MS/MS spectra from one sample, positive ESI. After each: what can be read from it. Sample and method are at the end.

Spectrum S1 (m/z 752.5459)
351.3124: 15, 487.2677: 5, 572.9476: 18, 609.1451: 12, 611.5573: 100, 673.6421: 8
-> Ion formula probably C43H77NO7P+. The selected precursor is its M+2 isotope peak. tR 54.6 min.

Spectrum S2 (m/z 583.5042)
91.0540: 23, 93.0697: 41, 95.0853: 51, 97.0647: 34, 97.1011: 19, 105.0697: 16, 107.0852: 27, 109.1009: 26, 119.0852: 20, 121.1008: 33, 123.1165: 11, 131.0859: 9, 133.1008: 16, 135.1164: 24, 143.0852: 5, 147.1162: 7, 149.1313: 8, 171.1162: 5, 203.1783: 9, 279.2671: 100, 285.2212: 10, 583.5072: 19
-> Ion formula probably C39H67O3+. tR 54.7 min.

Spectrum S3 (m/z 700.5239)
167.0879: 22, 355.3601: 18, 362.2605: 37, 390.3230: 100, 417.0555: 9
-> Tentatively the lipid PE 34:1 (C39H76NO8P, [M+H-H2O]+). tR 54.8 min.

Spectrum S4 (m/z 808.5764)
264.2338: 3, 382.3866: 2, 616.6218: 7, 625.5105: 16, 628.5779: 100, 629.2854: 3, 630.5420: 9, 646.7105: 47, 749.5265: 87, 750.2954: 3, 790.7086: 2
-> Ion formula probably C44H84NNaO8P+. This scan alone may not settle the call. tR 54.8 min.

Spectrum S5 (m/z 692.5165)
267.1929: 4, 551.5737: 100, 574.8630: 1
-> Ion formula C37H75NO8P+; adduct and structure open. This scan alone may not settle the call. Some main peaks are unassigned, so the spectrum may be mixed. tR 54.9 min.

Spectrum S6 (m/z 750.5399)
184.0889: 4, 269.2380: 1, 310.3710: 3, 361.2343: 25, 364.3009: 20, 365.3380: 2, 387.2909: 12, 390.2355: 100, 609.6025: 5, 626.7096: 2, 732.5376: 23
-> Ion formula probably C43H77NO7P+. This scan alone may not settle the call. tR 54.9 min.

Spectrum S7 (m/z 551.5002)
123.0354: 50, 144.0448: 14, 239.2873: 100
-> Ion formula C35H67O4+; adduct and structure open. This scan alone may not settle the call. tR 55.0 min.

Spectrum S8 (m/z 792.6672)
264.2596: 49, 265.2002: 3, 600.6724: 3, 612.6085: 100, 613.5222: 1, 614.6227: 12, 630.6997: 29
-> Ion formula probably C48H90NO7+. tR 55.1 min.

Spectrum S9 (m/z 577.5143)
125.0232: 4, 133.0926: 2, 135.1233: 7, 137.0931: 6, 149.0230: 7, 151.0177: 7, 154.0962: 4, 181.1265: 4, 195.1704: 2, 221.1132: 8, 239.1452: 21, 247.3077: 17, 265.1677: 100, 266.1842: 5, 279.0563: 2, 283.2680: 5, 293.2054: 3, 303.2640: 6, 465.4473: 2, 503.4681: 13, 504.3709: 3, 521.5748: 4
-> Ion formula C37H69O4+; adduct and structure open. This scan alone may not settle the call. tR 55.3 min.

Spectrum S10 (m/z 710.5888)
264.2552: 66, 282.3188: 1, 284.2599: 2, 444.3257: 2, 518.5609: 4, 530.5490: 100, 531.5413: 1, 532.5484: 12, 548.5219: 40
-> Ion formula probably C42H80NO7+. This scan alone may not settle the call. tR 55.3 min.

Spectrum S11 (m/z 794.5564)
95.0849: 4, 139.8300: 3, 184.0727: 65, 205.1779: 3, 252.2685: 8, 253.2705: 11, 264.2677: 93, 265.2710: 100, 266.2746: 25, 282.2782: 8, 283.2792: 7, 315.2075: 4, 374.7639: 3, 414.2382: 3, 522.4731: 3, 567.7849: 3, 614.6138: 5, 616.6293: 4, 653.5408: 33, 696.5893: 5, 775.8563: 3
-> Ion formula probably C45H79NO8P+. The selected precursor is its M+2 isotope peak. tR 55.3 min.

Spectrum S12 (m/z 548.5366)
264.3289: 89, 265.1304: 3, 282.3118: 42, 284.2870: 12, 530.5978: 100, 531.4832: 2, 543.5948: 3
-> Ion formula C36H70NO2+; adduct and structure open. This scan alone may not settle the call. Some main peaks are unassigned, so the spectrum may be mixed. tR 55.4 min.

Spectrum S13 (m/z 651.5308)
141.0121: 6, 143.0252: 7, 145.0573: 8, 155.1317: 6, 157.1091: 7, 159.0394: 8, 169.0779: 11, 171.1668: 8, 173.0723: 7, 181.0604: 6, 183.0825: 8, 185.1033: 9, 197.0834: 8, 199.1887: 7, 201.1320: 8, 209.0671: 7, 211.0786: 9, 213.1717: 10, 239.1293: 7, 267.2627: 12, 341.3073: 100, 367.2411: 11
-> Ion formula C43H71O4+; adduct and structure open. This scan alone may not settle the call. tR 55.4 min.

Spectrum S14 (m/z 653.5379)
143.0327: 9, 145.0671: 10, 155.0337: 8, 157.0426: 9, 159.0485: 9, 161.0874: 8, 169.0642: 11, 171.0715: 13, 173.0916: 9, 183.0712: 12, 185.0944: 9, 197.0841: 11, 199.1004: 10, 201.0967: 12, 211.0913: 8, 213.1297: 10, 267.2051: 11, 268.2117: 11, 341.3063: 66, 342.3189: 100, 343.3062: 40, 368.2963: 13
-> Ion formula probably C43H71O4+. The selected precursor is its M+2 isotope peak. tR 55.6 min.

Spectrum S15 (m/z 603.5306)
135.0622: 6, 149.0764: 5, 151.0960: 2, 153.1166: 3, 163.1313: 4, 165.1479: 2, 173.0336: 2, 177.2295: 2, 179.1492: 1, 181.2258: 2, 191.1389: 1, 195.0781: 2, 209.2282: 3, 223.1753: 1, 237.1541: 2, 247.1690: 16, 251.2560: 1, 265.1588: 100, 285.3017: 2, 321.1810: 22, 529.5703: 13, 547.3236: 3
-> Ion formula C39H71O4+; adduct and structure open. This scan alone may not settle the call. tR 55.8 min.

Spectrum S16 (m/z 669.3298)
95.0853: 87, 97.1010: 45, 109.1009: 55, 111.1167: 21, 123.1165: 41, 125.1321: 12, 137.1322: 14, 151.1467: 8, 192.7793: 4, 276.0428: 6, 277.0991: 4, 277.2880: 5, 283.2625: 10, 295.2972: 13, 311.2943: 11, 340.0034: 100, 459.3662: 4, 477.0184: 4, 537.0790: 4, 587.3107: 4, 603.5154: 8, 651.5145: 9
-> By mass alone: 109.1009 C8H13+, 97.1010 C7H13+, 95.0853 C7H11+. tR 55.9 min.

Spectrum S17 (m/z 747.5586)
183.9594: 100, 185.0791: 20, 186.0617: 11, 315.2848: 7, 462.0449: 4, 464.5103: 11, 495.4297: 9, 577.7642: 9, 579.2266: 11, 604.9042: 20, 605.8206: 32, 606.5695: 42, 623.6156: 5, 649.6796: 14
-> Ion formula probably C40H80N2O8P+. This scan alone may not settle the call. Some main peaks are unassigned, so the spectrum may be mixed. tR 55.9 min.

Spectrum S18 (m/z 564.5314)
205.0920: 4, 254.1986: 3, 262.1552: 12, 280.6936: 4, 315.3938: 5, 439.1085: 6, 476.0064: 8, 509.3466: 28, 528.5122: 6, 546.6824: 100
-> Ion formula C36H70NO3+; adduct and structure open. This scan alone may not settle the call. Some main peaks are unassigned, so the spectrum may be mixed. tR 56.0 min.

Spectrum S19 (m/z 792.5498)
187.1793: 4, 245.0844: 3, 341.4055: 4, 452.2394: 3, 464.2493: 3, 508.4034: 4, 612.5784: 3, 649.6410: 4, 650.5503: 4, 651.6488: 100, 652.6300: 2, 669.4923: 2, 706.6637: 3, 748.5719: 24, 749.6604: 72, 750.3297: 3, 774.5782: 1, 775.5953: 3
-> Ion formula C45H79NO8P+; adduct and structure open. This scan alone may not settle the call. Some main peaks are unassigned, so the spectrum may be mixed. tR 56.2 min.

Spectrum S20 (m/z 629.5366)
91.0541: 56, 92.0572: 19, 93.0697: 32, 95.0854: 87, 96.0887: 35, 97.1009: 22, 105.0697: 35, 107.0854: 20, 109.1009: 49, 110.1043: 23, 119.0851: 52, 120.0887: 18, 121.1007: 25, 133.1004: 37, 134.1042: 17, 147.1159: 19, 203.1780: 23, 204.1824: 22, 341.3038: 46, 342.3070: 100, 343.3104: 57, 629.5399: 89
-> By mass alone: 119.0851 C9H11+, 95.0854 C7H11+, 91.0541 C7H7+. tR 56.3 min.

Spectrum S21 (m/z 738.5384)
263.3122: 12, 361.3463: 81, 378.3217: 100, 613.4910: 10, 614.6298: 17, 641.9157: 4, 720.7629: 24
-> Ion formula C42H77NO7P+; adduct and structure open. This scan alone may not settle the call. tR 56.4 min.

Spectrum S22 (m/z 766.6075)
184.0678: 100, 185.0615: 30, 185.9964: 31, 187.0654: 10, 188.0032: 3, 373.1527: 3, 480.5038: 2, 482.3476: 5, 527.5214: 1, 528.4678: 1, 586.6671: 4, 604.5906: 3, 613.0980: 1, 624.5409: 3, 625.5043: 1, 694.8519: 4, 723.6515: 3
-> Ion formula probably C45H85NO6P+. Some main peaks are unassigned, so the spectrum may be mixed. tR 56.9 min.

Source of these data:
Sample origin: Mus musculus
Acquired on: LTQ Orbitrap Velos
Method: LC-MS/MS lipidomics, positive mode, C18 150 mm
Time: 2 days
Material: brain cortex
Strain: C57BL/6J
Treatment: mock (PBS)
Extract: MPLEx chloroform/methanol, lipid phase
Data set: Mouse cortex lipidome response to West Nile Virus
Keywords: omics, lipidomics, WNV
